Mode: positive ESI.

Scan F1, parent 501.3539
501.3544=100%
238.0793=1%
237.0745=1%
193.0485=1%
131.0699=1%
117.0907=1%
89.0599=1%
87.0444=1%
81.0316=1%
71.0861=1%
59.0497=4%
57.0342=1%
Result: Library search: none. No formula scored well. Low-mass fragments fit 89.0599 C4H9O2+, 87.0444 C4H7O2+, 71.0861 C5H11+, 59.0497 C3H7O+, 57.0342 C3H5O+. tR 14.3 min. Collision energy 30.

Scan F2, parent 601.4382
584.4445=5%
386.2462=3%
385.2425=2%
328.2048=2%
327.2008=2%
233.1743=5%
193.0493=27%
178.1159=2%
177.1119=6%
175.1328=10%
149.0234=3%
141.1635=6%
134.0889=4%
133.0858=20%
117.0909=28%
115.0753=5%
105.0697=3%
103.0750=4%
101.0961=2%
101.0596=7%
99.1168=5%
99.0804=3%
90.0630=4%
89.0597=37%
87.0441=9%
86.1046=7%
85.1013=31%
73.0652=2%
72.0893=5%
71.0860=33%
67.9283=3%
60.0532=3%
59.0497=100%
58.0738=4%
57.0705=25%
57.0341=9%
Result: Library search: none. No formula scored well. Low-mass fragments fit 141.1635 C10H21+, 117.0909 C6H13O2+, 115.0753 C6H11O2+, 101.0596 C5H9O2+, 89.0597 C4H9O2+, 87.0441 C4H7O2+, 85.1013 C6H13+, 71.0860 C5H11+, 59.0497 C3H7O+, 57.0705 C4H9+, 57.0341 C3H5O+. The spectrum may be mixed. tR 14.3 min. Collision energy 30.

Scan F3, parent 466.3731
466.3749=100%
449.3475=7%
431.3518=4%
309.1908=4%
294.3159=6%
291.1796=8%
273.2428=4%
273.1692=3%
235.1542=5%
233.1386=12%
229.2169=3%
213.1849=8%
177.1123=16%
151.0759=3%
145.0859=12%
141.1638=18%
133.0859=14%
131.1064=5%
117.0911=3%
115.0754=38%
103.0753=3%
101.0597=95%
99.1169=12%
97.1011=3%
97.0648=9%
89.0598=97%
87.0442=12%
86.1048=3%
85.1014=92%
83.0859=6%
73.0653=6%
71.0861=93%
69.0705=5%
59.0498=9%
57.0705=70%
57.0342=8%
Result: Ion formula probably C24H52NO7+. The call may need more than this one scan. tR 14.3 min. Collision energy 30.
Peaks:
  57.0342: C3H5O+
  57.0705: C4H9+
  59.0498: C3H7O+
  69.0705: C5H9+
  71.0861: C5H11+
  73.0653: C4H9O+
  83.0859: C6H11+
  85.1014: C6H13+
  87.0442: C4H7O2+
  97.0648: C6H9O+
  99.1169: C7H15+
  101.0597: C5H9O2+
  115.0754: C6H11O2+
  131.1064: C7H15O2+
  141.1638: C10H21+
  145.0859: C7H13O3+
  213.1849: C13H25O2+
  233.1386: C11H21O5+
  235.1542: C11H23O5+
  309.1908: C14H29O7+ (loss of C10H23N)
  449.3475: C24H49O7+ (loss of NH3)
  466.3749: precursor

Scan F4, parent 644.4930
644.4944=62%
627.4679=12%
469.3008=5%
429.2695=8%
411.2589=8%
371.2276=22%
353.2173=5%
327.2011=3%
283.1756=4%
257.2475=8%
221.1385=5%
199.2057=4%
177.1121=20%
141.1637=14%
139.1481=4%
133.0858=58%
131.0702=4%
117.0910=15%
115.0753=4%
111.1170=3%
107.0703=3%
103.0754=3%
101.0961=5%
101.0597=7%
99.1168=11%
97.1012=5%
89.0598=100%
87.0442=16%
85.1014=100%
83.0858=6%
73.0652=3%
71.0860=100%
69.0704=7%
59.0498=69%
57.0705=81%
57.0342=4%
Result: Tentatively CCCCCCCCCCCCOCCOCCOCCOCCOCCOCCOCCOCCOCCOCCO or a related isomer (C32H66O11, [M+NH4]+). tR 14.3 min. Collision energy 30.
Candidates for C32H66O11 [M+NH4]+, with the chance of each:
  CCCCCCCCCCCCOCCOCCOCCOCCOCCOCCOCCOCCOCCOCCO (51%)
  something else (49%)
Peaks:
  57.0342: C3H5O+
  57.0705: C4H9+
  59.0498: C3H7O+
  69.0704: C5H9+
  71.0860: C5H11+
  83.0858: C6H11+
  85.1014: C6H13+
  87.0442: C4H7O2+
  89.0598: C4H9O2+
  97.1012: C7H13+
  99.1168: C7H15+
  101.0597: C5H9O2+
  101.0961: C6H13O+
  115.0753: C6H11O2+
  117.0910: C6H13O2+
  131.0702: C6H11O3+
  141.1637: C10H21+
  177.1121: C8H17O4+
  199.2057: C13H27O+
  221.1385: C10H21O5+
  257.2475: C16H33O2+
  283.1756: C12H27O7+
  353.2173: C16H33O8+
  371.2276: C16H35O9+
  429.2695: C19H41O10+
  627.4679: C32H67O11+ (loss of NH3)
  644.4944: precursor

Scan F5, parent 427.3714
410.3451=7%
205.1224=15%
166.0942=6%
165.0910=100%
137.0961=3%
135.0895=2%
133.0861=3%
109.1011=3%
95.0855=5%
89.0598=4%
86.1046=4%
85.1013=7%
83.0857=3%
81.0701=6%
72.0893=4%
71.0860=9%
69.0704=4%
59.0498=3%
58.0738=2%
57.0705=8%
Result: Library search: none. No formula scored well. Low-mass fragments fit 95.0855 C7H11+, 85.1013 C6H13+, 81.0701 C6H9+, 71.0860 C5H11+, 57.0705 C4H9+. The spectrum may be mixed. tR 14.3 min. Collision energy 30.

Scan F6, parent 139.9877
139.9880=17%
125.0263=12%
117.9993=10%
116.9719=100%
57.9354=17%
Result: Reads as inorganic or metal-containing ion. tR 14.3 min. Collision energy 30.

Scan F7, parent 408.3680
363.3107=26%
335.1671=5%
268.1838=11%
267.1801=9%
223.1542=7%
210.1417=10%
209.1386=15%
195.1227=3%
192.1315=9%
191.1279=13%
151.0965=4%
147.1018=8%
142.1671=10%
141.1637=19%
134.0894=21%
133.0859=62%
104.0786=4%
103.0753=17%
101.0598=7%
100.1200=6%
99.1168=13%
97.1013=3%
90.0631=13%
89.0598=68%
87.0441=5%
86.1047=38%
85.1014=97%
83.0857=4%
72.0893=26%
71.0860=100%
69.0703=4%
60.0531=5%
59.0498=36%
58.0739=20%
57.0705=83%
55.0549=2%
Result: Tentatively 2-[2-[2-(2-tetradecoxyethoxy)ethoxy]ethoxy]ethanol, CCCCCCCCCCCCCCOCCOCCOCCOCCO or a related isomer (C22H46O5, [M+NH4]+). The spectrum may be mixed. tR 14.3 min. Collision energy 30.
Candidates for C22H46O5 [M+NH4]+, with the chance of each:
  2-[2-[2-(2-tetradecoxyethoxy)ethoxy]ethoxy]ethanol, CCCCCCCCCCCCCCOCCOCCOCCOCCO (38%)
  1-[2-[2-[2-(2-methoxyethoxy)ethoxy]ethoxy]ethoxy]tridecane, CCCCCCCCCCCCCOCCOCCOCCOCCOC (4%)
  something else (58%)
Peaks:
  57.0705: C4H9+
  59.0498: C3H7O+
  71.0860: C5H11+
  83.0857: C6H11+
  85.1014: C6H13+
  87.0441: C4H7O2+
  99.1168: C7H15+
  101.0598: C5H9O2+
  103.0753: C5H11O2+
  141.1637: C10H21+
  147.1018: C7H15O3+
  191.1279: C9H19O4+
  209.1386: C9H21O5+ (loss of C13H29N)
  223.1542: C10H23O5+ (loss of C12H27N)
  363.3107: C20H43O5+ (loss of C2H7N)

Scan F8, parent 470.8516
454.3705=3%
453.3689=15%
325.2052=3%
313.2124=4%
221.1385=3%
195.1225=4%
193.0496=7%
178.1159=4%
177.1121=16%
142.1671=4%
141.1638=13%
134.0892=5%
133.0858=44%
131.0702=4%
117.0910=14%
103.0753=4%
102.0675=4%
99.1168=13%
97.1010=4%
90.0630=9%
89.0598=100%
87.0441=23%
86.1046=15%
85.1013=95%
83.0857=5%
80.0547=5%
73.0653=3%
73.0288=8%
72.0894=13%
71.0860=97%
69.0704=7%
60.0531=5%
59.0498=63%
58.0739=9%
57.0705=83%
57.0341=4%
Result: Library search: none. No formula scored well. Low-mass fragments fit 141.1638 C10H21+, 117.0910 C6H13O2+, 99.1168 C7H15+, 89.0598 C4H9O2+, 87.0441 C4H7O2+, 85.1013 C6H13+, 83.0857 C6H11+, 73.0288 C3H5O2+, 71.0860 C5H11+, 69.0704 C5H9+, 59.0498 C3H7O+, 57.0705 C4H9+. The spectrum may be mixed. tR 14.4 min. Collision energy 30.

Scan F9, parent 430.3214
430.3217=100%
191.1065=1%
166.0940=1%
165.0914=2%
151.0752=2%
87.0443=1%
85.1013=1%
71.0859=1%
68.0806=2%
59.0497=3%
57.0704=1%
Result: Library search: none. No formula scored well. Low-mass fragments fit 165.0914 C10H13O2+, 87.0443 C4H7O2+, 85.1013 C6H13+, 71.0859 C5H11+, 59.0497 C3H7O+, 57.0704 C4H9+. tR 14.4 min. Collision energy 30.

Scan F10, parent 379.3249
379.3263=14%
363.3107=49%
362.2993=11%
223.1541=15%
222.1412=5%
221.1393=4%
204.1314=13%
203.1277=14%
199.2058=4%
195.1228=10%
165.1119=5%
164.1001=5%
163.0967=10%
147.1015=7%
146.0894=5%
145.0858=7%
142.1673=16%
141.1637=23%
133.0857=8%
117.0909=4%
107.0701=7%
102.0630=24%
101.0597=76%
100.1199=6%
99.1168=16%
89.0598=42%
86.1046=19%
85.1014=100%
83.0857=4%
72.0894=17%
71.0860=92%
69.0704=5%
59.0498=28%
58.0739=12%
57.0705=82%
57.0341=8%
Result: Ion C20H44NO5+, likely [M+NH4]+ of C20H40O5; structure open. The selected precursor is its M+1 isotope peak. tR 14.4 min. Collision energy 30.

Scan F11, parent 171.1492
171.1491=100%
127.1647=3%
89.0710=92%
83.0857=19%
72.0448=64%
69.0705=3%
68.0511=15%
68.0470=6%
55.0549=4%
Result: Ion C9H19N2O+, likely [M+H]+ of C9H18N2O; structure open. tR 14.5 min. Collision energy 30.
Candidates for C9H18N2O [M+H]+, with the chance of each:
  3-Cyclohexyl-1,1-dimethylurea, CN(C)C(=O)NC1CCCCC1 (28%)
  something else (72%)
Peaks:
  55.0549: C4H7+ (loss of C5H12N2O)
  72.0448: C3H6NO+ (loss of C6H13N)
  83.0857: C6H11+ (loss of C3H8N2O)
  89.0710: C3H9N2O+ (loss of C6H10)
  171.1491: precursor

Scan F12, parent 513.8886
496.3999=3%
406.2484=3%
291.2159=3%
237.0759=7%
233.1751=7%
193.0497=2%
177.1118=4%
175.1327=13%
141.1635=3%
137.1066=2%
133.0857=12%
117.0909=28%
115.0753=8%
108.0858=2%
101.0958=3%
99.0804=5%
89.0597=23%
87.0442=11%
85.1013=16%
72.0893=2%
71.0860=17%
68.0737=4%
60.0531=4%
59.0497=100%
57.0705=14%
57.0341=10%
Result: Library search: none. No formula scored well. Low-mass fragments fit 117.0909 C6H13O2+, 115.0753 C6H11O2+, 89.0597 C4H9O2+, 87.0442 C4H7O2+, 85.1013 C6H13+, 71.0860 C5H11+, 59.0497 C3H7O+, 57.0705 C4H9+, 57.0341 C3H5O+. The spectrum may be mixed. tR 14.5 min. Collision energy 30.

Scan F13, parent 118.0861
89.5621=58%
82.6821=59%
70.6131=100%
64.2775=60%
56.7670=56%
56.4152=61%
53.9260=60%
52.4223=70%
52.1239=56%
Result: Ion formula probably C5H12NO2+. A better scan would help confirm this. Much of the strong signal is not assigned to this ion. tR 14.5 min. Collision energy 30.

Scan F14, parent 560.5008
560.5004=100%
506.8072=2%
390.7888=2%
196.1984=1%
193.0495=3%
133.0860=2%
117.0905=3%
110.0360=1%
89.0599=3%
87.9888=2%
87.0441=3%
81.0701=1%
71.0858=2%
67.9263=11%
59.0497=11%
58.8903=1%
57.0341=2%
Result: Likely the lipid Cer 34:1;O2 (C34H67NO3, [M+Na]+). This ion alone may not settle the call. tR 14.5 min. Collision energy 30.
Peaks:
  57.0341: C3H5O+
  59.0497: C3H7O+
  71.0858: C5H11+
  81.0701: C6H9+
  87.0441: C4H7O2+
  110.0360: C6H6O2+•
  117.0905: C6H13O2+
  560.5004: precursor

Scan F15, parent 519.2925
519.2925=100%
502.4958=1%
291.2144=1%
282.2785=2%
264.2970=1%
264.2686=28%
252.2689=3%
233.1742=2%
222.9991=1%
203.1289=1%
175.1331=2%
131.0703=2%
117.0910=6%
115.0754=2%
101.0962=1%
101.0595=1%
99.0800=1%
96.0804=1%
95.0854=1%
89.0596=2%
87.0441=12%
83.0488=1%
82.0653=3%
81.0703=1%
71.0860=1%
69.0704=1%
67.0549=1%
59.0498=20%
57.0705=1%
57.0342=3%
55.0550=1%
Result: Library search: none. Candidate ion formulas, none certain: C24H43N2O10+, score 0.11. Low-mass fragments fit 131.0703 C6H11O3+, 117.0910 C6H13O2+, 115.0754 C6H11O2+, 89.0596 C4H9O2+, 87.0441 C4H7O2+, 82.0653 C5H8N+, 59.0498 C3H7O+, 57.0342 C3H5O+. tR 14.5 min. Collision energy 30.

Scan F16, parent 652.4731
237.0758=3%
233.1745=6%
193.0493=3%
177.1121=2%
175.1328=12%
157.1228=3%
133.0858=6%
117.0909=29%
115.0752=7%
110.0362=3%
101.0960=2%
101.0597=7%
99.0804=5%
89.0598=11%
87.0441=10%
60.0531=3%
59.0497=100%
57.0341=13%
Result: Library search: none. No formula scored well. Low-mass fragments fit 117.0909 C6H13O2+, 115.0752 C6H11O2+, 101.0597 C5H9O2+, 89.0598 C4H9O2+, 87.0441 C4H7O2+, 59.0497 C3H7O+, 57.0341 C3H5O+. The spectrum may be mixed. tR 14.6 min. Collision energy 30.

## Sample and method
Acquired on: Thermo Scientific Q Exactive Plus
Accession: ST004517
